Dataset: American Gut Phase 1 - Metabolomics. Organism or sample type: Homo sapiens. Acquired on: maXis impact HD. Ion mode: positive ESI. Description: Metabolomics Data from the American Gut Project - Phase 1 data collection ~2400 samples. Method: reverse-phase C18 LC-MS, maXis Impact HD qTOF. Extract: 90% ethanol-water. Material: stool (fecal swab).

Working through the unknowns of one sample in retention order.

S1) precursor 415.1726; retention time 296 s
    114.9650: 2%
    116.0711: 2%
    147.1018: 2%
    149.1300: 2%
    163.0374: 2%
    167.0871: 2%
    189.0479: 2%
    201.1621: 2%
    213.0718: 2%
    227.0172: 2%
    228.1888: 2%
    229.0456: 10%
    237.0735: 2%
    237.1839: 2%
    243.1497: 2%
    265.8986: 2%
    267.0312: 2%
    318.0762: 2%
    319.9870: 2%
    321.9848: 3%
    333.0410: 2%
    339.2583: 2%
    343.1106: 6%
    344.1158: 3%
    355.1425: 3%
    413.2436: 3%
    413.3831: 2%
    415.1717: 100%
Ion formula probably C21H28NaO7+. Another ion of the same compound would help confirm this.

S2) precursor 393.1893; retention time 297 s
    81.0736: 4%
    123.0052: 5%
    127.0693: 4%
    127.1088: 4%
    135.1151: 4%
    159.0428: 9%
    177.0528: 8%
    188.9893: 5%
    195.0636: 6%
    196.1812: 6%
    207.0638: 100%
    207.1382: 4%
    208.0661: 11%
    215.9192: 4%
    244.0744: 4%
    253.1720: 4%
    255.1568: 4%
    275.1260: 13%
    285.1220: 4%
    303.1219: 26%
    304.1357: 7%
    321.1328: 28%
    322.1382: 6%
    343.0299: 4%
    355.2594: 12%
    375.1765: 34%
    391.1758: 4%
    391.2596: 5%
C21H29O7+; most likely C21H28O7 as [M+H]+. No structure assigned.
Peak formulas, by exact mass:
  m/z 159.0428 C10H7O2+
  m/z 177.0528 C10H9O3+
  m/z 195.0636 C10H11O4+
  m/z 207.0638 C11H11O4+
  m/z 275.1260 C16H19O4+
  m/z 303.1219 C17H19O5+ (C4H10O2 lost)
  m/z 321.1328 C17H21O6+ (C4H8O lost)
  m/z 375.1765 C21H27O6+ (H2O lost)
Possible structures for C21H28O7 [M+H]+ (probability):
  CCOC(=O)C(C)(C)C(O)C(C)=CCc1c(O)c2c(c(C)c1OC)COC2=O, p=0.20
  not listed, p=0.80

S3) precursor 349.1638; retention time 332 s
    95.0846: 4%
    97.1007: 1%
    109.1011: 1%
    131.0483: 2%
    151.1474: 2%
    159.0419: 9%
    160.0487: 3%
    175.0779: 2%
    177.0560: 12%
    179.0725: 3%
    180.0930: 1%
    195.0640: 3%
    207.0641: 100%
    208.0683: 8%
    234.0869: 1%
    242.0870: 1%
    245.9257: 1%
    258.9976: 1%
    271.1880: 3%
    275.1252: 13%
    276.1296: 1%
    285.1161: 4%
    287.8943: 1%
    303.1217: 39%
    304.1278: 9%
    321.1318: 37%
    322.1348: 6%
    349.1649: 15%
[M+H]+ of C19H24O6; a weak lead is Mycophenolic acid ethyl ester, CCOC(=O)CCC(C)=CCc1c(O)c2c(c(C)c1OC)COC2=O or something close to it. Likely class: Isocoumarans.
Peak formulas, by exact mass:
  m/z 159.0419 C10H7O2+
  m/z 207.0641 C11H11O4+
  m/z 275.1252 C16H19O4+ (C3H6O2 lost)
  m/z 303.1217 C17H19O5+ (C2H6O lost)
  m/z 321.1318 C17H21O6+ (C2H4 lost)
  m/z 349.1649 precursor
Possible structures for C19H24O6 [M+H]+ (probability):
  Mycophenolic acid ethyl ester, CCOC(=O)CCC(C)=CCc1c(O)c2c(c(C)c1OC)COC2=O, p=0.40
  COC(=O)CC(C)C(C)=CCc1c(O)c2c(c(C)c1OC)COC2=O, p=0.07
  CCC(CC(C)=CCc1c(O)c2c(c(C)c1OC)COC2=O)C(=O)O, p=0.05
  COc1c(C)c2c(c(O)c1CC=C(C)C(C)C(C)C(=O)O)C(=O)OC2, p=0.03
  COC(=O)C(C)CC(C)=CCc1c(O)c2c(c(C)c1OC)COC2=O, p=0.03
  not listed, p=0.42

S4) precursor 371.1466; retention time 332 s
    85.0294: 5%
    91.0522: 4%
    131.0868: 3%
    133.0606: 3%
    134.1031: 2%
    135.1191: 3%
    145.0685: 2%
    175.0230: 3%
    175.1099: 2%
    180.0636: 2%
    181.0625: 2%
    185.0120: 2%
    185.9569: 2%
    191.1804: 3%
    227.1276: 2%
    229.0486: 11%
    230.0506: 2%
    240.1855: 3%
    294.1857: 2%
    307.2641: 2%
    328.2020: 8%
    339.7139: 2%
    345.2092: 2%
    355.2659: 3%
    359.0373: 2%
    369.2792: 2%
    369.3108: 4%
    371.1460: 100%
Ion formula probably C19H24NaO6+.

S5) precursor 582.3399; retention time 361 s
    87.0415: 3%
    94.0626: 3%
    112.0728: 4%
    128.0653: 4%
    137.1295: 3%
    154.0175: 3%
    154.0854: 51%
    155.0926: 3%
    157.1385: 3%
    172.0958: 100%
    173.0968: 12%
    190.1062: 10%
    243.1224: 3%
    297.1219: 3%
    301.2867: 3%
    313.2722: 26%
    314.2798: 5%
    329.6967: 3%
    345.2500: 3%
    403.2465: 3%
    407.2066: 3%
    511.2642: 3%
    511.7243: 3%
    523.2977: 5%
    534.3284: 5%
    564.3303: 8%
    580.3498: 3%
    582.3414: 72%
C27H53NO10P+; most likely C27H52NO10P as [M+H]+. No structure assigned.
Peak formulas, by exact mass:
  m/z 154.0854 C8H12NO2+
  m/z 172.0958 C8H14NO3+
  m/z 190.1062 C8H16NO4+
  m/z 313.2722 C19H37O3+
  m/z 523.2977 C25H48O9P+ (C2H5NO lost)
  m/z 564.3303 C27H51NO9P+ (H2O lost)
  m/z 582.3414 precursor
Possible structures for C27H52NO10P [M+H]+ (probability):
  CCCCCCCCCCCCCCCC(=O)OCC(O)COP(=O)(O)OCC(NC(=O)CCCC)C(=O)O, p=0.13
  not listed, p=0.87

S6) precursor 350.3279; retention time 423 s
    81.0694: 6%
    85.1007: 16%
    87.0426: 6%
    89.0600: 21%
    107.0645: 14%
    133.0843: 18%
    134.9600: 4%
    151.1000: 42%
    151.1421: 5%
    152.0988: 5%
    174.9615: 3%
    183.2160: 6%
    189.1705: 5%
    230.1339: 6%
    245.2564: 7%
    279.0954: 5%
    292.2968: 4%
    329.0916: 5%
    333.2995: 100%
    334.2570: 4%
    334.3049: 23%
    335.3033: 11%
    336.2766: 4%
C19H44NO4+; most likely C19H40O4 as [M+NH4]+. No structure assigned. Likely class: Organooxygen compounds. This scan alone may not settle the call.
Peak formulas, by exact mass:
  m/z 81.0694 C6H9+
  m/z 85.1007 C6H13+
  m/z 87.0426 C4H7O2+
  m/z 333.2995 C19H41O4+ (NH3 lost)
Possible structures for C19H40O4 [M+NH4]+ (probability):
  2-[2-(2-tridecoxyethoxy)ethoxy]ethanol, CCCCCCCCCCCCCOCCOCCOCCO, p=0.40
  2-[2-[2-(11-methyldodecoxy)ethoxy]ethoxy]ethanol, CC(C)CCCCCCCCCCOCCOCCOCCO, p=0.06
  not listed, p=0.54

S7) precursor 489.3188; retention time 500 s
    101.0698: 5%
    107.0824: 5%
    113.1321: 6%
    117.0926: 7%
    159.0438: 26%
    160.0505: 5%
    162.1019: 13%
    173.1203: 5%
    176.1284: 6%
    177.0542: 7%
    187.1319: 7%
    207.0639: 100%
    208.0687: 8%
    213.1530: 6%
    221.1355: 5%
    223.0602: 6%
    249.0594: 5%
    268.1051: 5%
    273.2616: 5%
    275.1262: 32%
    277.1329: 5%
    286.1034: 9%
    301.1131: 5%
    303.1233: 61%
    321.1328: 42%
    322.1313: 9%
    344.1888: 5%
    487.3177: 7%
[M+H]+ of C29H44O6; a weak lead is CCCCCCCCCCCCOC(=O)CCC(C)=CCc1c(O)c2c(c(C)c1OC)COC2=O or something close to it. Likely class: Isocoumarans.
Peak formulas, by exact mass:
  m/z 113.1321 C8H17+
  m/z 159.0438 C10H7O2+
  m/z 177.0542 C10H9O3+
  m/z 187.1319 C10H19O3+
  m/z 207.0639 C11H11O4+
  m/z 223.0602 C11H11O5+
  m/z 275.1262 C16H19O4+
  m/z 303.1233 C17H19O5+
  m/z 321.1328 C17H21O6+
Possible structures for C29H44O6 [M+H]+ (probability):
  CCCCCCCCCCCCOC(=O)CCC(C)=CCc1c(O)c2c(c(C)c1OC)COC2=O, p=0.50
  not listed, p=0.50

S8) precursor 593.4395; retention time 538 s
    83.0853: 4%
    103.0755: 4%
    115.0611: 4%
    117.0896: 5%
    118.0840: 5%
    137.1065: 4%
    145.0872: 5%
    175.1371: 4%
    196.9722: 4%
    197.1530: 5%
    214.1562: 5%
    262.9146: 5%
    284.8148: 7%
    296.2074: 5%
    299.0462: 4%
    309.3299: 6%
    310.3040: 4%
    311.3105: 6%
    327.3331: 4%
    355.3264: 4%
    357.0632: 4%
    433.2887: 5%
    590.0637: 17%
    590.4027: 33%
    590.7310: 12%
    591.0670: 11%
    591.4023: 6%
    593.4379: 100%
By mass alone: 137.1065 C8H13N2+, 118.0840 C5H12NO2+, 83.0853 C6H11+. No confident formula. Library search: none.
